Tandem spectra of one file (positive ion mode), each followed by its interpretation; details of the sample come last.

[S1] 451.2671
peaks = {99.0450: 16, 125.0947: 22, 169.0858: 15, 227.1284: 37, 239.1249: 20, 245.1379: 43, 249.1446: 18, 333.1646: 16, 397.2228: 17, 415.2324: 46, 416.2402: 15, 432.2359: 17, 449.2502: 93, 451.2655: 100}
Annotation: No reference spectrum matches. Formula: undetermined. Low-mass fragments fit 99.0450 C5H7O2+. tR 4.6 min.

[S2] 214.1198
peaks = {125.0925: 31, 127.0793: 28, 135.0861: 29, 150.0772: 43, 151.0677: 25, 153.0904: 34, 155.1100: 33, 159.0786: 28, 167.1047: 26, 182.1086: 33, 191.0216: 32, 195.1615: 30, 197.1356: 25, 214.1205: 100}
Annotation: Ion formula probably C12H17NNaO+. Another ion of the same compound would help confirm this. Much of the strong signal is not assigned to this ion. tR 4.6 min.

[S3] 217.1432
peaks = {97.1013: (14, "C7H13+ (C4H8O4 lost)"), 98.1062: 5, 107.0837: 6, 125.0953: (32, "C8H13O+ (C3H8O3 lost)"), 135.0809: (9, "C9H11O+ (C2H10O3 lost)"), 153.0901: (10, "C9H13O2+ (C2H8O2 lost)"), 171.0992: 8, 171.1382: (17, "C10H19O2+ (CH2O2 lost)"), 177.0875: 4, 181.1195: 3, 189.1124: (9, "C9H17O4+ (C2H4 lost)"), 199.1332: (39, "C11H19O3+ (H2O lost)"), 200.1367: 5, 217.1440: (100, "C11H21O4+ precursor")}
Annotation: Tentatively azelaic acid monoethyl ester, CCOC(=O)CCCCCCCC(=O)O (C11H20O4, [M+H]+). A better scan would help confirm this. tR 4.6 min.
Chance of each structure for C11H20O4 [M+H]+: azelaic acid monoethyl ester, CCOC(=O)CCCCCCCC(=O)O: 63%; other: 37%

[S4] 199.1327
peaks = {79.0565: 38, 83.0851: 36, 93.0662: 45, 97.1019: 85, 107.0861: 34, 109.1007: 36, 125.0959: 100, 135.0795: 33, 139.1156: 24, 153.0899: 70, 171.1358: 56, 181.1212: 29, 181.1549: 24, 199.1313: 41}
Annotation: C11H19O3+; most likely C11H18O3 as [M+H]+. No structure assigned. tR 4.6 min.

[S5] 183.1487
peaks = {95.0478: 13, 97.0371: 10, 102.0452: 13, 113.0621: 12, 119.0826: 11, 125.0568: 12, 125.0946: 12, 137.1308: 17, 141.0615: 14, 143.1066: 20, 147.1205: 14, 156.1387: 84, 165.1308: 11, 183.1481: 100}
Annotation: The ion is C10H19N2O+. A better scan would help confirm this. tR 4.6 min.

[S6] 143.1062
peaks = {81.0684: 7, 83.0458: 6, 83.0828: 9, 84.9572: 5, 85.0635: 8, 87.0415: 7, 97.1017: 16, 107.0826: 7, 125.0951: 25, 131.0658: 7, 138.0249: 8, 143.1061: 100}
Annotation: The ion is C8H15O2+. A better scan would help confirm this. tR 4.6 min.

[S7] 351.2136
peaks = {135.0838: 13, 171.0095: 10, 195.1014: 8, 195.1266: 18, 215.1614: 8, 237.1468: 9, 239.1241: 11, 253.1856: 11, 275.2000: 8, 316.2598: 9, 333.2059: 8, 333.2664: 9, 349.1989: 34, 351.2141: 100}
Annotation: Ion formula probably C18H32NaO5+. Another ion of the same compound would help confirm this. tR 4.6 min.

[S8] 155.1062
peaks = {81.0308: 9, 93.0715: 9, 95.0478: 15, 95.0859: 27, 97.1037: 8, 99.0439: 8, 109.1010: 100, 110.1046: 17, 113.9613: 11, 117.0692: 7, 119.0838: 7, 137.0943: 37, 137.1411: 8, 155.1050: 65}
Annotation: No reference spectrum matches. Formula: undetermined. Precursor loses H2O to 137.0943, CH2O2 to 109.1010, C2H4O2 to 95.0859. Low-mass fragments fit 109.1010 C8H13+, 95.0859 C7H11+. tR 4.6 min.

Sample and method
Listed for the study as a whole: Homo sapiens, environmental samples
Acquired on: maXis
Preparation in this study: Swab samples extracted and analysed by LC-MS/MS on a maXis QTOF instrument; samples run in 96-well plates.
Material: house floor surface
Study: Amazon skin and environmental samples
